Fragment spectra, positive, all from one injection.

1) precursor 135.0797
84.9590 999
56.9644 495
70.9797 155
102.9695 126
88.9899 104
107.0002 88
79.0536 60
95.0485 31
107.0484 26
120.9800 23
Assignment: Ion formula probably C9H11O+. This ion alone may not settle the call. Much of the strong signal is not assigned to this ion. tR 9.1 min.

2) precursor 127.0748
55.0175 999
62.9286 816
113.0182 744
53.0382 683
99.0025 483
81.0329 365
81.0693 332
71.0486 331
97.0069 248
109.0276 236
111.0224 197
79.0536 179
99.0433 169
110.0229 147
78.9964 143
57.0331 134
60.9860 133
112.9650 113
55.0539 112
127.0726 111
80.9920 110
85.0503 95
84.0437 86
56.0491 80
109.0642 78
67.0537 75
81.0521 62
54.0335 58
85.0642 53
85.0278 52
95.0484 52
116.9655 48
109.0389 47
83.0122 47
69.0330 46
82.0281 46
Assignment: Likely formula C7H10O2 ([M+H]+, ion C7H11O2+). tR 9.1 min.

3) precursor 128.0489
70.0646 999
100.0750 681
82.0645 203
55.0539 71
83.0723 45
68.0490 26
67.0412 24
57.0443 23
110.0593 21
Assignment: No annotation. tR 9.2 min.

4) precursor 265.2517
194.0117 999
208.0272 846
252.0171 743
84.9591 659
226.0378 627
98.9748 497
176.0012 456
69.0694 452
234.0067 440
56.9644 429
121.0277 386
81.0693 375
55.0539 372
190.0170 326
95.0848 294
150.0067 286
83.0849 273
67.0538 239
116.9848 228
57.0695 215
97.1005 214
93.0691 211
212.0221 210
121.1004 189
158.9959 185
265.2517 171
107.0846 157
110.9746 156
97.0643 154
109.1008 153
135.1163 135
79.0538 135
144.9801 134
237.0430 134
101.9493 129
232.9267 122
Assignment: Composition C18H33O+; not identified further. A better scan would help confirm this. Much of the strong signal is not assigned to this ion. tR 9.3 min.

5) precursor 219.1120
203.1422 999
120.0800 878 C8H10N+ loss of C4H5NO2
121.1004 367 C9H13+ loss of C3H2N2O2
84.9590 352
56.9643 322
93.0691 302 C7H9+
79.0536 282 C6H7+
107.0846 251 C8H11+
81.0690 221 C6H9+
205.0111 216
119.0849 208 C9H11+
95.0485 204 C6H7O+
133.1005 200 C10H13+ loss of C2H2N2O2
175.0005 199
135.1162 185 C10H15+ loss of C2N2O2
91.0536 171 C7H7+
67.0536 163 C5H7+
69.0693 153 C5H9+
161.1318 130
55.0539 127 C4H7+
105.0698 122 C8H9+
95.0849 119 C7H11+
57.0696 112 C4H9+
219.1155 105
105.0440 88 C6H5N2+
146.0959 88 C10H12N+ loss of C2H3NO2
187.1115 87
83.0482 82 C5H7O+
117.0695 82 C9H9+
109.0641 80 C7H9O+
158.9962 80
173.0942 78
72.0437 78 C3H6NO+
149.1321 75
140.9993 74
145.1012 68 C11H13+ loss of CH2N2O2
Assignment: Ion formula probably C12H15N2O2+. This spectrum alone may not be enough to confirm it. Estimated probability 0.66. tR 9.3 min.
Chance of each structure for C12H14N2O2 [M+H]+: Cyclo(L-Phe-Ala), CC1NC(=O)C(Cc2ccccc2)NC1=O, p=12% | not listed, p=88%

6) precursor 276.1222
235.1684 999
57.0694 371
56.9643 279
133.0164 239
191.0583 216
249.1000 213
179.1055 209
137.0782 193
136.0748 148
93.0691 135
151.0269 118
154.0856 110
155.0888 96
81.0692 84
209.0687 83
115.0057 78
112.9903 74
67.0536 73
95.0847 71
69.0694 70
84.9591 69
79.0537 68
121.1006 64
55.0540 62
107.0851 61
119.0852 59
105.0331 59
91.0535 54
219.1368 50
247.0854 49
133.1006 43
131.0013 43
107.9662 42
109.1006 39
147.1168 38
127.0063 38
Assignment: Composition C15H18NO4+; not identified further. A better scan would help confirm this. tR 9.4 min.

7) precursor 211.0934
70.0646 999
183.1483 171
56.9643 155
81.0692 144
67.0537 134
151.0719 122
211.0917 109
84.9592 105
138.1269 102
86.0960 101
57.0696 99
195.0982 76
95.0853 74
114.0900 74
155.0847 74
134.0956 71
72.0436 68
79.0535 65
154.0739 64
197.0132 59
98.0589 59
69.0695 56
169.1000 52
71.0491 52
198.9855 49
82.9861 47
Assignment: Losses from the precursor: C2H4O2 to 151.0719. Fragments with one fitting formula: 134.0956 C9H12N+, 95.0853 C7H11+, 81.0692 C6H9+, 72.0436 C3H6NO+, 71.0491 C4H7O+, 70.0646 C4H8N+, 69.0695 C5H9+, 67.0537 C5H7+, 57.0696 C4H9+. tR 9.5 min.

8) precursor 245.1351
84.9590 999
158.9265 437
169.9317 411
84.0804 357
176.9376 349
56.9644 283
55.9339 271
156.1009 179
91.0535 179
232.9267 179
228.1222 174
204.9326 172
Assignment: Fragments with one fitting formula: 91.0535 C7H7+, 84.0804 C5H10N+. tR 9.5 min.

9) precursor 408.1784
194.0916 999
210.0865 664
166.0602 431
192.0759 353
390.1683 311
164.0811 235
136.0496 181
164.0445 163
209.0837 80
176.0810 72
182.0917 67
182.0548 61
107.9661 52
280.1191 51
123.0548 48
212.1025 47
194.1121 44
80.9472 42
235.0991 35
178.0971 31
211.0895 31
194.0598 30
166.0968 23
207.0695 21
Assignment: Candidate ion formulas, none certain: C16H30N3O7S+ (84% of fragment height). tR 9.6 min.

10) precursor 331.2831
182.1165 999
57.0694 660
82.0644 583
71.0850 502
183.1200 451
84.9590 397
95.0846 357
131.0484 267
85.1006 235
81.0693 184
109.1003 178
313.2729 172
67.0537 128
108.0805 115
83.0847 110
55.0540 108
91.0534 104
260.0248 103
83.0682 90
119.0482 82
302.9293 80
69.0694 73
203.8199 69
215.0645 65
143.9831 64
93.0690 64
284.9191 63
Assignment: Ion formula probably C19H39O4+. tR 9.6 min.

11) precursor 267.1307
84.9590 999
57.0695 623 C4H9+
81.0692 539 C6H9+
267.1299 532 precursor
95.0848 527 C7H11+
67.0537 377 C5H7+
55.0539 310 C4H7+
71.0852 284 C5H11+
69.0695 247 C5H9+
56.9645 204
105.0694 190 C8H9+
119.0846 186 C9H11+
240.9473 178
152.0306 173 C5H7NNaO3+
98.9749 171
102.9692 169
109.1006 166 C8H13+
169.0576 163 C5H10N2NaO3+ loss of C6H10O
151.0471 161 C5H8N2NaO2+
79.0538 158 C6H7+
85.0635 135 C5H9O+
91.0540 132 C7H7+
57.0333 107 C3H5O+
166.7937 106
118.8778 105
119.0434 103 C3H7N2O3+
Assignment: Ion formula probably C11H20N2NaO4+. This ion alone may not settle the call. Estimated probability 0.71. tR 9.6 min.

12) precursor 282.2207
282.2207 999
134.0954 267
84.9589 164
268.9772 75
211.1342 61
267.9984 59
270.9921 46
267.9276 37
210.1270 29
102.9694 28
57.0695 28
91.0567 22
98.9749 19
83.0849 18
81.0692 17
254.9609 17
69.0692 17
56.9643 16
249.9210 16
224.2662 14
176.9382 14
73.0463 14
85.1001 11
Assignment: Composition C20H28N+; not identified further. tR 9.6 min.

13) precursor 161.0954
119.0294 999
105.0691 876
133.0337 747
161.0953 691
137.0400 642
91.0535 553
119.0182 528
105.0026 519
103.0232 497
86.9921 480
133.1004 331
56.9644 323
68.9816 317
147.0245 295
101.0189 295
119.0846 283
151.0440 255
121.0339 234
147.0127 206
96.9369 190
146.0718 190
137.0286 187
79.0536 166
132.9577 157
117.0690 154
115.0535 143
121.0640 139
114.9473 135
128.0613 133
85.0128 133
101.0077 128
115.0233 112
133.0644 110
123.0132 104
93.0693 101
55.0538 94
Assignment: Composition C11H13O+; not identified further. Much of the strong signal is not assigned to this ion. tR 9.6 min.

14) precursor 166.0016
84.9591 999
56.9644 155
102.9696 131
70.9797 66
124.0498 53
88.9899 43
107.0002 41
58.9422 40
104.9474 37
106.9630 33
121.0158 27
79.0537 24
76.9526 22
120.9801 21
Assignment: Likely inorganic or metal-containing ion. Estimated probability 0.80. tR 9.7 min.

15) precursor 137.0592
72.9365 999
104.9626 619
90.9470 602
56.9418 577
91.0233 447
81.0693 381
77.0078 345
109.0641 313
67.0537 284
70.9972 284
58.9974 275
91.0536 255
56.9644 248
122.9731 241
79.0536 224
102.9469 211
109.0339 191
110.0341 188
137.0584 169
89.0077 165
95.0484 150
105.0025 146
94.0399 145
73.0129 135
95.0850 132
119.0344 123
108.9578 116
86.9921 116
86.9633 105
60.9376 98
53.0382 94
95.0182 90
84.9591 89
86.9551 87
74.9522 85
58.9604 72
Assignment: Ion formula probably C8H9O2+. May be an in-source fragment. Much of the strong signal is not assigned to this ion. tR 9.7 min.

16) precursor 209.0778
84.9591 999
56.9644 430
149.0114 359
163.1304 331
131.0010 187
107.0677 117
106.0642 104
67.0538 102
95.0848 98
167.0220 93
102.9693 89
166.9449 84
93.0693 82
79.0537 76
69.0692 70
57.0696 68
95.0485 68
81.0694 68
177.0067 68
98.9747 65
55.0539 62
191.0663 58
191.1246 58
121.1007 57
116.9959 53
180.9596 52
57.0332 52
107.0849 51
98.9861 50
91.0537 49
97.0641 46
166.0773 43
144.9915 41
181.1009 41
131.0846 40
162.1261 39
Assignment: Ion formula probably C9H14NaO4+. This spectrum alone may not be enough to confirm it. Much of the strong signal is not assigned to this ion. tR 9.8 min.

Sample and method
Organism: Homo sapiens
Acquired on: Orbitrap Fusion Lumos
Run details: material: plasma (NIST SRM 1950); method: C18 HSS T3, positive mode; extract: cold ethanol protein precipitation
Data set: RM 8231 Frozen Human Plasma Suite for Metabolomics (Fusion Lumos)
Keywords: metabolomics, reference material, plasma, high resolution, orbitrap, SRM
